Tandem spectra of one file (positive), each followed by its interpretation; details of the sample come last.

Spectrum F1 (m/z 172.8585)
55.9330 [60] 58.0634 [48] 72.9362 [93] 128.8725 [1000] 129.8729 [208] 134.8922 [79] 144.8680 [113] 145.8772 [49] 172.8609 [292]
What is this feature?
Likely inorganic or metal-containing ion. Confidence 0.80. Retention time: 4.2 min.

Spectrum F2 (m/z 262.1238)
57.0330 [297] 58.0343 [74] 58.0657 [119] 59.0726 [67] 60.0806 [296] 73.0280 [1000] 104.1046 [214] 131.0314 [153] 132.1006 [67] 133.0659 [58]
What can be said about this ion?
By mass alone: 73.0280 C3H5O2+, 60.0806 C3H10N+, 58.0657 C3H8N+, 57.0330 C3H5O+. Retention time: 4.0 min.

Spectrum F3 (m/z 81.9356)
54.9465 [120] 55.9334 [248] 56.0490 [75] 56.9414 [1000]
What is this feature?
Likely inorganic or metal-containing ion. Confidence 0.80. Retention time: 4.4 min.

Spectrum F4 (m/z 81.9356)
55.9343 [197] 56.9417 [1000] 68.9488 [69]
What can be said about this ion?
Likely inorganic or metal-containing ion. Confidence 0.80. Retention time: 4.4 min.

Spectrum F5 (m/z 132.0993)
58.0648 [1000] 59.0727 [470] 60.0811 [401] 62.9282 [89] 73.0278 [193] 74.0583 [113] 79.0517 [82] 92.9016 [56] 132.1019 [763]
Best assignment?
By mass alone: 74.0583 C3H8NO+, 60.0811 C3H10N+, 58.0648 C3H8N+. Retention time: 4.2 min.

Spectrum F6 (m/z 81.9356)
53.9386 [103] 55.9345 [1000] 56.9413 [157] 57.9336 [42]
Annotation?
Likely inorganic or metal-containing ion. Confidence 0.80. Retention time: 4.2 min.

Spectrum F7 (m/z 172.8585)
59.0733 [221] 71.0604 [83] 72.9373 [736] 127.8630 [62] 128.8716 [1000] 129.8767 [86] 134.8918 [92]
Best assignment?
Likely inorganic or metal-containing ion. Confidence 0.80. Retention time: 4.2 min.

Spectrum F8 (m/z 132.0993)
58.0652 [52](C3H8N+ (loss of C3H6O2)) 59.0736 [56] 60.0813 [175](C3H10N+ (loss of C3H4O2)) 73.0280 [1000](C3H5O2+ (loss of C3H9N)) 74.0327 [92] 104.1032 [82] 132.1021 [151](C6H14NO2+ precursor)
What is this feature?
Likely formula C6H13NO2 ([M+H]+, ion C6H14NO2+). Confidence 0.76. Retention time: 4.0 min.

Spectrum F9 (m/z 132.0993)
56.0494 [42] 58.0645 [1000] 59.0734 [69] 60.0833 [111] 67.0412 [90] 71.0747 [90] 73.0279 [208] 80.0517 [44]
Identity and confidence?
By mass alone: 58.0645 C3H8N+. Retention time: 4.0 min.

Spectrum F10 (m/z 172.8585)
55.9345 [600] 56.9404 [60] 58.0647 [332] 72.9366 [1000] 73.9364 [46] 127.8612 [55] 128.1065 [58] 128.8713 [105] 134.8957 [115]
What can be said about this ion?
Likely inorganic or metal-containing ion. Confidence 0.80. Retention time: 4.2 min.

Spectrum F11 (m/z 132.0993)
60.0804 [313](C3H10N+ (loss of C3H4O2)) 73.0284 [741](C3H5O2+ (loss of C3H9N)) 74.0333 [48] 132.1020 [1000](C6H14NO2+ precursor)
What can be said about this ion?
Likely formula C6H13NO2 ([M+H]+, ion C6H14NO2+). Confidence 0.87. Retention time: 4.0 min.

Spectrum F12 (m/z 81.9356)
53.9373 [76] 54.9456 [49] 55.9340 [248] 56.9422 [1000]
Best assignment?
Likely inorganic or metal-containing ion. Confidence 0.80. Retention time: 4.3 min.

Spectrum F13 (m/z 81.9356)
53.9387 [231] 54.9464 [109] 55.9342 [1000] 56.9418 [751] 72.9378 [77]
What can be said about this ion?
Likely inorganic or metal-containing ion. Confidence 0.80. Retention time: 4.2 min.

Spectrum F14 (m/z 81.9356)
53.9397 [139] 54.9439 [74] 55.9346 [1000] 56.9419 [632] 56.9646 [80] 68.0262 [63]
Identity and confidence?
Likely inorganic or metal-containing ion. Confidence 0.80. Retention time: 4.4 min.

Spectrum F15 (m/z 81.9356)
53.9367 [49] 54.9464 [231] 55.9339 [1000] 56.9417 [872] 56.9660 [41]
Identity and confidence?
Likely inorganic or metal-containing ion. Confidence 0.80. Retention time: 4.3 min.

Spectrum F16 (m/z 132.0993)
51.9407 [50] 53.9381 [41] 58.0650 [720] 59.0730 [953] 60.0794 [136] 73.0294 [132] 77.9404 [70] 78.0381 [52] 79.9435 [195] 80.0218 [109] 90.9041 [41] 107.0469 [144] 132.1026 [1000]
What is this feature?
By mass alone: 60.0794 C3H10N+, 58.0650 C3H8N+. Retention time: 4.2 min.

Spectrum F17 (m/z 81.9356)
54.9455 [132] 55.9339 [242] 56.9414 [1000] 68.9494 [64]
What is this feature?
Likely inorganic or metal-containing ion. Confidence 0.80. Retention time: 4.1 min.

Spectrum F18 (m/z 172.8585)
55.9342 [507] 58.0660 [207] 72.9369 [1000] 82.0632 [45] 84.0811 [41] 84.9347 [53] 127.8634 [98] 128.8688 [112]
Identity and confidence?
Likely inorganic or metal-containing ion. Confidence 0.80. Retention time: 4.2 min.

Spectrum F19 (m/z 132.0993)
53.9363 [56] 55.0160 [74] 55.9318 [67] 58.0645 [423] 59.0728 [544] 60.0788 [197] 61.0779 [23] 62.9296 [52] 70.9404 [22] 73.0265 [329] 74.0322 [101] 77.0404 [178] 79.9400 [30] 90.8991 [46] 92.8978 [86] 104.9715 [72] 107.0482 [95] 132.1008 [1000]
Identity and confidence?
Mass differences fit C3H9N to 73.0265. By mass alone: 58.0645 C3H8N+. Retention time: 4.4 min.

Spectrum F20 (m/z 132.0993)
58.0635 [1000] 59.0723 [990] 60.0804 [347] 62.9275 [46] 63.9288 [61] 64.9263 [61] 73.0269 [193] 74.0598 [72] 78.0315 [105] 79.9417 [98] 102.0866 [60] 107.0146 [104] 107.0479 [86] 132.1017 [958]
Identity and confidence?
Mass differences fit C3H9N to 73.0269. By mass alone: 74.0598 C3H8NO+, 73.0269 C3H5O2+, 60.0804 C3H10N+, 58.0635 C3H8N+. Retention time: 4.1 min.

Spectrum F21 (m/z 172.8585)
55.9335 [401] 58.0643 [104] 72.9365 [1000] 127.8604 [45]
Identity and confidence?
Likely inorganic or metal-containing ion. Confidence 0.80. Retention time: 4.1 min.

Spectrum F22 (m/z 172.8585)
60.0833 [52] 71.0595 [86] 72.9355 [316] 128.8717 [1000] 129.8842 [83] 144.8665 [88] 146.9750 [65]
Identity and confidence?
Likely inorganic or metal-containing ion. Confidence 0.80. Retention time: 4.1 min.

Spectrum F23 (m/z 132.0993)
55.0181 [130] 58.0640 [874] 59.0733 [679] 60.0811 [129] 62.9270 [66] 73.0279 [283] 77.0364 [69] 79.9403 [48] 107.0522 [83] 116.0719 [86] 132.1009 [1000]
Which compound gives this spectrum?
By mass alone: 60.0811 C3H10N+, 58.0640 C3H8N+. Retention time: 4.3 min.

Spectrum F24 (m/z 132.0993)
58.0653 [57](C3H8N+ (loss of C3H6O2)) 59.0721 [101] 60.0802 [100](C3H10N+ (loss of C3H4O2)) 61.0857 [10] 73.0274 [136](C3H5O2+ (loss of C3H9N)) 77.9443 [20] 104.9419 [6] 118.9849 [6] 132.1012 [1000](C6H14NO2+ precursor)
Annotation?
Likely formula C6H13NO2 ([M+H]+, ion C6H14NO2+). Confidence 0.85. Retention time: 4.0 min.

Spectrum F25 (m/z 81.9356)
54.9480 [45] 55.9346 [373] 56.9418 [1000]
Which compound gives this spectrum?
Likely inorganic or metal-containing ion. Confidence 0.80. Retention time: 4.3 min.

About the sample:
Species: Antarctic bacteria
Mass spectrometer: Agilent QTOF
Medium: GYA
Treatment: sodium nitroprusside (SNP)
Project: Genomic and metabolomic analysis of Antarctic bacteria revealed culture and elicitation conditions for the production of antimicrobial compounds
